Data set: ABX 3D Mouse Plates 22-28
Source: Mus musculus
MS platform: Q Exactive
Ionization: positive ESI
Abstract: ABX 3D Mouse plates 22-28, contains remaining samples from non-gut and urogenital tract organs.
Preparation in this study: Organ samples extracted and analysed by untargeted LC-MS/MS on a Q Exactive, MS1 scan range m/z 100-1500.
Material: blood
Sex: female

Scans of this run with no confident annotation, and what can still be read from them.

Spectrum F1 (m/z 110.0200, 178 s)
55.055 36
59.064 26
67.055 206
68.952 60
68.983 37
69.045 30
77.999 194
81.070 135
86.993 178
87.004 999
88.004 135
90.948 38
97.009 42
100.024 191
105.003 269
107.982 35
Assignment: Likely magnesium adduct ion: MgC2H4N3O+. This scan alone may not settle the call.

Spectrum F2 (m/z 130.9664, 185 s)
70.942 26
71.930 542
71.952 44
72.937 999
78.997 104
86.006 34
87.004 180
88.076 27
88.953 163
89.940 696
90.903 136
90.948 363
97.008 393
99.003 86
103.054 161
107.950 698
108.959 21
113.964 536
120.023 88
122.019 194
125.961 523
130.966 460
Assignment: Likely iron adduct ion: FeC2H5NO2+.

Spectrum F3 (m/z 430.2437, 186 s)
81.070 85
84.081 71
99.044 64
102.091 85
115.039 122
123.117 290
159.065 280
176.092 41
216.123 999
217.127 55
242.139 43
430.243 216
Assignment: Likely COC(=O)CCC(=O)OCCN1C(C)(C)CC(OC(=O)CCC(=O)OC)CC1(C)C (C21H35NO8, [M+H]+).
Annotated peaks: m/z 81.070 C6H9+; m/z 84.081 C5H10N+ tetrahydropyridinium (piperidine type); m/z 99.044 C5H7O2+; m/z 102.091 C5H12NO+; m/z 115.039 C5H7O3+ from *C(=O)CCC(=O)OC; m/z 123.117 C9H15+; m/z 159.065 C7H11O4+ from *CCOC(=O)CCC(=O)OC; m/z 176.092 C7H14NO4+; m/z 216.123 C10H18NO4+; m/z 242.139 C12H20NO4+ (C9H16O4 lost); m/z 430.243 precursor
Structure candidates for C21H35NO8 [M+H]+, most likely first: COC(=O)CCC(=O)OCCN1C(C)(C)CC(OC(=O)CCC(=O)OC)CC1(C)C: 0.78; none of these: 0.22

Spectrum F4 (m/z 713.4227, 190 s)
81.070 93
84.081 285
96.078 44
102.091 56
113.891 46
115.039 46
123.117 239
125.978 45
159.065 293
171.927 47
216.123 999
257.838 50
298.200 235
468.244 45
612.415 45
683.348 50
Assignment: Best ion formula, uncertain: C36H61N2O12+.
Annotated peaks: m/z 81.070 C6H9+; m/z 84.081 C5H10N+; m/z 102.091 C5H12NO+; m/z 115.039 C5H7O3+; m/z 123.117 C9H15+; m/z 159.065 C7H11O4+; m/z 216.123 C10H18NO4+; m/z 468.244 C20H38NO11+

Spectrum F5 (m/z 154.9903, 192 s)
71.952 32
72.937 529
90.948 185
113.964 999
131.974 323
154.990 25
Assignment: Likely inorganic or metal-containing ion.

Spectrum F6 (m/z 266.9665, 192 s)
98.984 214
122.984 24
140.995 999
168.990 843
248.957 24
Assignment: Likely 2,3-Bisphosphoglyceric acid, O=C(O)C(COP(=O)(O)O)OP(=O)(O)O (C3H8O10P2, [M+H]+). Likely class: Organic phosphonic acids and derivatives.
Annotated peaks: m/z 98.984 H4O4P+ (C3H5O6P lost); m/z 140.995 C2H6O5P+ (CH3O5P lost); m/z 168.990 C3H6O6P+ (H3PO4 lost)
Structure candidates for C3H8O10P2 [M+H]+, most likely first: 2,3-Bisphosphoglyceric acid, O=C(O)C(COP(=O)(O)O)OP(=O)(O)O: 0.77; 1,3-Bisphosphoglyceric acid, O=C(OP(=O)(O)O)C(O)COP(=O)(O)O: 0.09; (1,2-dihydroxy-3-oxo-3-phosphonooxypropyl)phosphonic acid, O=C(OP(=O)(O)O)C(O)C(O)P(=O)(O)O: 0.03; none of these: 0.11

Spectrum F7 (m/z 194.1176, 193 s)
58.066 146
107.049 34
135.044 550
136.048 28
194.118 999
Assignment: Tentatively (4-carboxyphenyl)methyl-trimethylazanium, C[N+](C)(C)Cc1ccc(C(=O)O)cc1 (C11H16NO2, [M]+).
Annotated peaks: m/z 58.066 C3H8N+ (C8H8O2 lost); m/z 107.049 C7H7O+ (C4H9NO lost); m/z 135.044 C8H7O2+ (C3H9N lost); m/z 194.118 precursor
Structure candidates for C11H16NO2 [M]+, most likely first: (4-carboxyphenyl)methyl-trimethylazanium, C[N+](C)(C)Cc1ccc(C(=O)O)cc1: 0.58; (3-carboxyphenyl)methyl-trimethylazanium, C[N+](C)(C)Cc1cccc(C(=O)O)c1: 0.06; none of these: 0.36

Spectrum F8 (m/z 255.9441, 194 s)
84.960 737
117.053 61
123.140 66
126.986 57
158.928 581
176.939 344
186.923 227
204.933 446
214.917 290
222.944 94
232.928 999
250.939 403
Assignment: Likely inorganic or metal-containing ion.

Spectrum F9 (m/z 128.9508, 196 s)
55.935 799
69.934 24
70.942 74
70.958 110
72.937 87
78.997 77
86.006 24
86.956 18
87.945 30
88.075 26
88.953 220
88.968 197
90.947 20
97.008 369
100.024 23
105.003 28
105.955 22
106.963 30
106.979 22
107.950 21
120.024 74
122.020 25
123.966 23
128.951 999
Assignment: Likely inorganic or metal-containing ion.

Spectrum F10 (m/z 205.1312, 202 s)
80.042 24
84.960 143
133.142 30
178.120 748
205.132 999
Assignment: C10H18N2NaO+; most likely C10H18N2O as [M+Na]+. No structure assigned. This scan alone may not settle the call.
Annotated peaks: m/z 178.120 C9H17NNaO+ (HCN lost); m/z 205.132 precursor

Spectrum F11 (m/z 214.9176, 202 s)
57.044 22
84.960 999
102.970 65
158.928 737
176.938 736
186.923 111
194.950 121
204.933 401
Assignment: Likely inorganic or metal-containing ion.

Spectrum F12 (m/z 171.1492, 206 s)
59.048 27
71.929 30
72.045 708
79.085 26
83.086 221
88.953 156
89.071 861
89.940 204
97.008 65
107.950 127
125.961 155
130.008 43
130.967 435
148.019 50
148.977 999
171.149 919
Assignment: Best ion formula, uncertain: C9H19N2O+.

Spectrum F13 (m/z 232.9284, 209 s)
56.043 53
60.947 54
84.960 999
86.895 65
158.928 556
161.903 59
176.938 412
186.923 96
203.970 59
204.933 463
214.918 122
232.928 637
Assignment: Likely inorganic or metal-containing ion.

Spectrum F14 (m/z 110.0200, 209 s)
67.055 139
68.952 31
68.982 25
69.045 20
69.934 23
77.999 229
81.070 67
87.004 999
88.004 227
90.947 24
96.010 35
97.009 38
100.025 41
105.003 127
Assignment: Likely magnesium adduct ion: MgC2H4N3O+. This scan alone may not settle the call.

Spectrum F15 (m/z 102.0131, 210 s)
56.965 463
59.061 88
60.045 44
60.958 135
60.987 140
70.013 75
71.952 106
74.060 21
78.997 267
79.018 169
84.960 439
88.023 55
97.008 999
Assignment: Likely inorganic or metal-containing ion.

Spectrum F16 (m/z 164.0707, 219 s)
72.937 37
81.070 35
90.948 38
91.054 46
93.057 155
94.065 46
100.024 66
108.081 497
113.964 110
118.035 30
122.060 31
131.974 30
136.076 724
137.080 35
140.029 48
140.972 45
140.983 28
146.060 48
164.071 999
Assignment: Best ion formula, uncertain: C9H10NO2+.
Annotated peaks: m/z 81.070 C6H9+ (C3HNO2 lost); m/z 91.054 C7H7+ (C2H3NO2 lost); m/z 93.057 C6H7N+•; m/z 94.065 C6H8N+ (C3H2O2 lost); m/z 108.081 C7H10N+ (C2O2 lost); m/z 122.060 C7H8NO+ (C2H2O lost); m/z 136.076 C8H10NO+ (CO lost); m/z 146.060 C9H8NO+ (H2O lost); m/z 164.071 precursor
